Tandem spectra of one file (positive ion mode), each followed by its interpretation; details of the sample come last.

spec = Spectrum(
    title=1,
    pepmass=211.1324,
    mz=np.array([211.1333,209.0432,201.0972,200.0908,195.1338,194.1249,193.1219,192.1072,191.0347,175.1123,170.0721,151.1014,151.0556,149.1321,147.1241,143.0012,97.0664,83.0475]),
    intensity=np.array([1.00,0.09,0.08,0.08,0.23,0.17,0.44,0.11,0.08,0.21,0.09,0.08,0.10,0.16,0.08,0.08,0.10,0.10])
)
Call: The ion is C12H19O3+. It comes off at 4.3 min.

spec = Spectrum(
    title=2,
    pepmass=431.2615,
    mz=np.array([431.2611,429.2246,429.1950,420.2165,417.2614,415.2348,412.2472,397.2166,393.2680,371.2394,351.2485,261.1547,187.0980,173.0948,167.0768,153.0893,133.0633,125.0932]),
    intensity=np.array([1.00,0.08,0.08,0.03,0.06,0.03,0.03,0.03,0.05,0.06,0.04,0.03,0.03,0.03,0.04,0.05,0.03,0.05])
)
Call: Neutral losses: C2H4O2 to 371.2394. No formula scored well. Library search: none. It comes off at 4.3 min.

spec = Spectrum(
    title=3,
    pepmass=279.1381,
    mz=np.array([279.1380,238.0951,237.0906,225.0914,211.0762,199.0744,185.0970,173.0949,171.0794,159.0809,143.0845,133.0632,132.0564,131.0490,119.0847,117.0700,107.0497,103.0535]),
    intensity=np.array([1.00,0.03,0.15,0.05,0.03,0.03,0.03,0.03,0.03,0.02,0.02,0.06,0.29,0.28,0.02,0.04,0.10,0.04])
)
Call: Tentative composition C19H19O2+. Confidence 0.68. It comes off at 4.4 min.
Fragment ions: 279.1380 = C19H19O2+ (precursor); 237.0906 = C16H13O2+ (C3H6 lost); 225.0914 = C15H13O2+ (C4H6 lost); 199.0744 = C13H11O2+ (C6H8 lost); 173.0949 = C12H13O+ (C7H6O lost); 171.0794 = C12H11O+ (C7H8O lost); 159.0809 = C11H11O+ (C8H8O lost); 143.0845 = C11H11+ (C8H8O2 lost); 132.0564 = C9H8O+•; 131.0490 = C9H7O+ (C10H12O lost); 119.0847 = C9H11+ (C10H8O2 lost); 117.0700 = C9H9+ (C10H10O2 lost); 107.0497 = C7H7O+ (C12H12O lost); 103.0535 = C8H7+ (C11H12O2 lost)

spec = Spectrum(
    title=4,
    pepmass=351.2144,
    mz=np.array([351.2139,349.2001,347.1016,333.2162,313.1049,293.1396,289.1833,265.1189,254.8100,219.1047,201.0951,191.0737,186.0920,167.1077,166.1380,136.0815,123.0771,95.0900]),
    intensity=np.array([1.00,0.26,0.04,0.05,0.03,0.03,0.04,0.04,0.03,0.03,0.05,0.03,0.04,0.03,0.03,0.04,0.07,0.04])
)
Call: Tentative composition C18H32NaO5+. A better scan would help confirm this. It comes off at 4.3 min.

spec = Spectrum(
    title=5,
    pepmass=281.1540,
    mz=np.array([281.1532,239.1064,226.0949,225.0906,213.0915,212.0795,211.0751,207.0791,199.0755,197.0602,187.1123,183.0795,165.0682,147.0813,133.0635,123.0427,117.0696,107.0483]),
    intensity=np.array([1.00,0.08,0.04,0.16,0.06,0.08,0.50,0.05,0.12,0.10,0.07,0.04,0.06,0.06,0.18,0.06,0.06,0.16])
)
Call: Likely formula C19H20O2 ([M+H]+, ion C19H21O2+). Confidence 0.80. It comes off at 4.4 min.
Fragment ions: 281.1532 = C19H21O2+ (precursor); 239.1064 = C16H15O2+ (C3H6 lost); 225.0906 = C15H13O2+ (C4H8 lost); 211.0751 = C14H11O2+ (C5H10 lost); 207.0791 = C15H11O+ (C4H10O lost); 199.0755 = C13H11O2+ (C6H10 lost); 197.0602 = C13H9O2+ (C6H12 lost); 183.0795 = C13H11O+ (C6H10O lost); 117.0696 = C9H9+ (C10H12O2 lost); 107.0483 = C7H7O+ (C12H14O lost)
Ranked candidates for C19H20O2 [M+H]+: Oc1ccc2cc1Oc1ccc(cc1)CCCC=CCC2, p=38%; other, p=62%

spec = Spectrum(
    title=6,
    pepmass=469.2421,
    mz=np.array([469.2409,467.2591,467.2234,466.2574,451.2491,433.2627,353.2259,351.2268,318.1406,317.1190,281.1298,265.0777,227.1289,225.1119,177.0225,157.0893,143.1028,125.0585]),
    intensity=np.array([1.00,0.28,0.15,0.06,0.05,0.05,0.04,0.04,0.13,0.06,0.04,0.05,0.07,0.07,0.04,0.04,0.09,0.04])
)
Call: Tentative composition C23H34N4NaO5+. Another ion of the same compound would help confirm this. It comes off at 4.4 min.

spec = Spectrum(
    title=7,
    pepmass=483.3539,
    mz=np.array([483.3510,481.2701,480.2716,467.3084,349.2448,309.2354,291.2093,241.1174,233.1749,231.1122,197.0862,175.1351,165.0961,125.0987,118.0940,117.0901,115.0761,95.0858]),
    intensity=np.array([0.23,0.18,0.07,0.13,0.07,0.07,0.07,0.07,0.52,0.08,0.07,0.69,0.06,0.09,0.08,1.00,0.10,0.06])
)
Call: [M+H]+ of C24H50O9, probably PPG (8), CC(O)COC(C)COC(C)COC(C)COC(C)COC(C)COC(C)COC(C)CO. Likely class: Organooxygen compounds. Confidence 0.81. It comes off at 4.2 min.
Fragment ions: 483.3510 = C24H51O9+ (precursor); 233.1749 = C12H25O4+; 117.0901 = C6H13O2+; 95.0858 = C7H11+
Ranked candidates for C24H50O9 [M+H]+: PPG (8), CC(O)COC(C)COC(C)COC(C)COC(C)COC(C)COC(C)COC(C)CO, p=81%; other, p=19%

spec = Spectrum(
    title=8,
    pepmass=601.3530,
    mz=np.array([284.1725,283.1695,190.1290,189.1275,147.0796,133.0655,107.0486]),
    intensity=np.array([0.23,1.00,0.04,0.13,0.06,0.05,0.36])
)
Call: Tentative composition C38H49O6+. Confidence 0.80. It comes off at 4.2 min.
Fragment ions: 283.1695 = C19H23O2+; 189.1275 = C13H17O+; 147.0796 = C10H11O+; 133.0655 = C9H9O+; 107.0486 = C7H7O+

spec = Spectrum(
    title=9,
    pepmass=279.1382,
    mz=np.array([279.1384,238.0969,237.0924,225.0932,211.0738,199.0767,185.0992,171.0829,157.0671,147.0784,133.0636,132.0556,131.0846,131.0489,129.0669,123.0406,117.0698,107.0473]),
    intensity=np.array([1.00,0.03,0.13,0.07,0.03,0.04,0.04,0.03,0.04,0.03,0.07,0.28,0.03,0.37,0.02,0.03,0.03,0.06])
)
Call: Tentative composition C19H19O2+. A better scan would help confirm this. It comes off at 4.5 min.

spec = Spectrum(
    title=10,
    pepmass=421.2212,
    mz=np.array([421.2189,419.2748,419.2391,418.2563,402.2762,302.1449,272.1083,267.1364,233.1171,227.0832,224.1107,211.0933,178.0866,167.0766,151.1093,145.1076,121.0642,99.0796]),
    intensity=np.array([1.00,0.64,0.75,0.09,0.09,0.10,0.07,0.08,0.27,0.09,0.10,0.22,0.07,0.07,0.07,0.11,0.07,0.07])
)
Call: Tentative composition C21H34NaO7+. A better scan would help confirm this. It comes off at 4.4 min.

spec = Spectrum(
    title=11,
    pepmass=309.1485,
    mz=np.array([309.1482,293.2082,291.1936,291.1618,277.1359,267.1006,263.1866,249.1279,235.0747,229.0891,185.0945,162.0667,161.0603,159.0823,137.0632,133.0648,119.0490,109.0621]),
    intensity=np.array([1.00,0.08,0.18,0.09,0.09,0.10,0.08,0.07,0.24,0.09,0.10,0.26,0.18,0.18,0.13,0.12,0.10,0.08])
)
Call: Tentative composition C20H21O3+. It comes off at 4.4 min.

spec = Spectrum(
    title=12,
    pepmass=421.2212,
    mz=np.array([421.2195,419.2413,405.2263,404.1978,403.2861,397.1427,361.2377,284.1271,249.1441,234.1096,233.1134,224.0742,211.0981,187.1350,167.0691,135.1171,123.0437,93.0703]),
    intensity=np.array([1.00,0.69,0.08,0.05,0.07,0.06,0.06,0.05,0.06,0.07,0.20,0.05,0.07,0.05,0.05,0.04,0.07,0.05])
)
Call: Tentative composition C21H34NaO7+. A better scan would help confirm this. It comes off at 4.4 min.

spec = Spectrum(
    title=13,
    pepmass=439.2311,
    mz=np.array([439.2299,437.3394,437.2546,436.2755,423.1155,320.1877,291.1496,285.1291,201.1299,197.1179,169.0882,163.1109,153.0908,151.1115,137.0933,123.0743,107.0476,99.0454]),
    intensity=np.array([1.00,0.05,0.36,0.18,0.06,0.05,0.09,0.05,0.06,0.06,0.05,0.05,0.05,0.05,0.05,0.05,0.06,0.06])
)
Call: Low-mass fragments fit 151.1115 C10H15O+. No formula scored well. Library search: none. It comes off at 4.4 min.

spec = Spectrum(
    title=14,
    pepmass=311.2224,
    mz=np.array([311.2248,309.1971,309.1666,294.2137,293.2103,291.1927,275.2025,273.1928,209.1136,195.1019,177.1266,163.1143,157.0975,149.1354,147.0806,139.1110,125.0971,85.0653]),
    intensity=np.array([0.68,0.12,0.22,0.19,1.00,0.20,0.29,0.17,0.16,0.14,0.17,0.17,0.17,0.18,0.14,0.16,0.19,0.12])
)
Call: Neutral losses: H2O to 293.2103. Candidate ion formulas, none certain: C18H31O4+ 0.80. Under C18H31O4+: fragments: 293.2103 C18H29O3+, 195.1019 C11H15O3+, 177.1266 C12H17O+, 147.0806 C10H11O+, 139.1110 C9H15O+, 85.0653 C5H9O+. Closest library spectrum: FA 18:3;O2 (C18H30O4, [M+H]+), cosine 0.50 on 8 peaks; too weak to name it. It comes off at 4.2 min.

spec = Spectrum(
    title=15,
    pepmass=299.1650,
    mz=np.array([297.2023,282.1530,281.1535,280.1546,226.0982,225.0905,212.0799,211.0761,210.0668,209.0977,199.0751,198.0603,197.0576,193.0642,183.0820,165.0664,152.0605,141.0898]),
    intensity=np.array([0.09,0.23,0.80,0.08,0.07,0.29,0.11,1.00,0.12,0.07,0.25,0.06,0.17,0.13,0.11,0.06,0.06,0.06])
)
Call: Tentative composition C19H23O3+. Another ion of the same compound would help confirm this. It comes off at 4.3 min.

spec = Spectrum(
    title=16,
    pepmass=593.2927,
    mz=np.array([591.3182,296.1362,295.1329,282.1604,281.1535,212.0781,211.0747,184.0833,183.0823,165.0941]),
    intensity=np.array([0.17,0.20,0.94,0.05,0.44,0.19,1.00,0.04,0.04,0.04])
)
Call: No formula scored well. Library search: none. It comes off at 4.4 min.

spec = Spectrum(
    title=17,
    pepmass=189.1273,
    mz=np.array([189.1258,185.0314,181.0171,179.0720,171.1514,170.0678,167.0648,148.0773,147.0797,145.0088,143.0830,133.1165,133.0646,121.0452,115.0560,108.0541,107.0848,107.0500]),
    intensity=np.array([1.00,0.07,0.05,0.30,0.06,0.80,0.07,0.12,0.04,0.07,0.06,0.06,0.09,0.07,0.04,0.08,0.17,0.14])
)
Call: Tentative composition C13H17O+. May be an in-source fragment. It comes off at 4.2 min.

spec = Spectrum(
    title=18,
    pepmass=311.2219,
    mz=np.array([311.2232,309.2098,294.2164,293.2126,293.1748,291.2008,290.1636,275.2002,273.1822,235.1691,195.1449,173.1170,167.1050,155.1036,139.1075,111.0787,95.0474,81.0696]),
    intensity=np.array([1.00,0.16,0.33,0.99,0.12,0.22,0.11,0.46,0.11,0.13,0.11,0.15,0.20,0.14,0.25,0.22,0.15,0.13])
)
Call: Neutral losses: 2 H2O to 275.2002. Low-mass fragments fit 173.1170 C9H17O3+, 81.0696 C6H9+. No formula scored well. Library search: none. It comes off at 4.3 min.

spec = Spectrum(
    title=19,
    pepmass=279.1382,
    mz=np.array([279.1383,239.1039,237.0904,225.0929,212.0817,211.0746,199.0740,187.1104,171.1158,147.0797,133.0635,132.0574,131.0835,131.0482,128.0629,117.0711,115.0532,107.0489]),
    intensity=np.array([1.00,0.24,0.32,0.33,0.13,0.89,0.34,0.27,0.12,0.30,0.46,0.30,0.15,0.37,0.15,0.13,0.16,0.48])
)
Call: Tentative composition C19H19O2+. Confidence 0.61. It comes off at 4.4 min.
Fragment ions: 279.1383 = C19H19O2+ (precursor); 237.0904 = C16H13O2+ (C3H6 lost); 212.0817 = C14H12O2+•; 211.0746 = C14H11O2+ (C5H8 lost); 199.0740 = C13H11O2+ (C6H8 lost); 187.1104 = C13H15O+ (C6H4O lost); 171.1158 = C13H15+ (C6H4O2 lost); 147.0797 = C10H11O+ (C9H8O lost); 133.0635 = C9H9O+ (C10H10O lost); 132.0574 = C9H8O+•; 131.0482 = C9H7O+ (C10H12O lost); 115.0532 = C9H7+ (C10H12O2 lost); 107.0489 = C7H7O+ (C12H12O lost)
Ranked candidates for C19H18O2 [M+H]+: Oc1ccc2cc1Oc1ccc(cc1)CCC=CC=CC2, p=8%; 3-(4-methoxyphenyl)-5-phenylcyclohex-2-en-1-one, COc1ccc(C2=CC(=O)CC(c3ccccc3)C2)cc1, p=5%; 3-phenyl-2-(2-prop-2-enoxyphenyl)-2,5-dihydrofuran, C=CCOc1ccccc1C1OCC=C1c1ccccc1, p=4%; other, p=83%

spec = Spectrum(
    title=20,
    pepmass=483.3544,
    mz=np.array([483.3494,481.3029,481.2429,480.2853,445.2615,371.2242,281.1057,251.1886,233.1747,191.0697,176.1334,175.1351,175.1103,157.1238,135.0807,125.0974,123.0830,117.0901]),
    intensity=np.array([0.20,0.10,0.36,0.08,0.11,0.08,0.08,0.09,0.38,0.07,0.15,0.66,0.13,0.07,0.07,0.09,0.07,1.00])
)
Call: [M+H]+ of C24H50O9, probably PPG (8), CC(O)COC(C)COC(C)COC(C)COC(C)COC(C)COC(C)COC(C)CO. A better scan would help confirm this. Confidence 0.78. It comes off at 4.3 min.
Fragment ions: 483.3494 = C24H51O9+ (precursor); 233.1747 = C12H25O4+; 191.0697 = C11H11O3+; 175.1103 = C12H15O+; 135.0807 = C9H11O+; 117.0901 = C6H13O2+
Ranked candidates for C24H50O9 [M+H]+: PPG (8), CC(O)COC(C)COC(C)COC(C)COC(C)COC(C)COC(C)COC(C)CO, p=78%; CC(O)COC(C)COC(C)COC(C)COCC(C)OCC(C)OCC(C)OCC(C)O, p=4%; other, p=18%

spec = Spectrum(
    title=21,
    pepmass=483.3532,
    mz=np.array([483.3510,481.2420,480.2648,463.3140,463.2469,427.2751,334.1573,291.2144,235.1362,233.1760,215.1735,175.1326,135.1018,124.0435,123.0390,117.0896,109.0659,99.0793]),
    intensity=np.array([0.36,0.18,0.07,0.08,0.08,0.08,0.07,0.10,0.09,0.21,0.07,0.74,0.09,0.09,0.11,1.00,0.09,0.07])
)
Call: The ion is C24H51O9+. It comes off at 4.2 min.

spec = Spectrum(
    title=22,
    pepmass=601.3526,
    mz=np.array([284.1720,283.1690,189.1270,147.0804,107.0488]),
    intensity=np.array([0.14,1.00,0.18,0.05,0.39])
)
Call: Tentative composition C38H49O6+. Confidence 0.80. It comes off at 4.2 min.
Fragment ions: 283.1690 = C19H23O2+; 189.1270 = C13H17O+; 147.0804 = C10H11O+; 107.0488 = C7H7O+

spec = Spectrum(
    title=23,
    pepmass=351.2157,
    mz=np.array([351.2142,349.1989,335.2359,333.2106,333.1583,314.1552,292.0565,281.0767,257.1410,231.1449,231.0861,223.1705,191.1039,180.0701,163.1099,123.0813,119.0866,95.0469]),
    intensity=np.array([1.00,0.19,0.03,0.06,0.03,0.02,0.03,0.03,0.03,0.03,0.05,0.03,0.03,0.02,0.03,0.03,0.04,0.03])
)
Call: Tentative composition C20H31O5+. A better scan would help confirm this. It comes off at 4.3 min.

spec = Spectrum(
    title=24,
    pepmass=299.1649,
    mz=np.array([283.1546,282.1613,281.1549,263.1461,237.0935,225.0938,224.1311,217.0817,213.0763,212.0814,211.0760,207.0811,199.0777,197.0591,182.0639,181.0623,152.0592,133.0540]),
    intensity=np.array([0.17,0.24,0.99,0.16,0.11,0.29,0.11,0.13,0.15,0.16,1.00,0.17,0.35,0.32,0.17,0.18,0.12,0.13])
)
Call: Tentative composition C19H23O3+. It comes off at 4.4 min.

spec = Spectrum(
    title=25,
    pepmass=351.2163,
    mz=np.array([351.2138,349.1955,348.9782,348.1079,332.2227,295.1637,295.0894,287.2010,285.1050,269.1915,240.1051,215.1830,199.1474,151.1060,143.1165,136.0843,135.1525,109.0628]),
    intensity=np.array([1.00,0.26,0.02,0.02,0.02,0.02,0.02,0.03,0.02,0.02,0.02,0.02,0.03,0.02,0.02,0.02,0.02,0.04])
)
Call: The ion is C20H31O5+. A better scan would help confirm this. It comes off at 4.3 min.
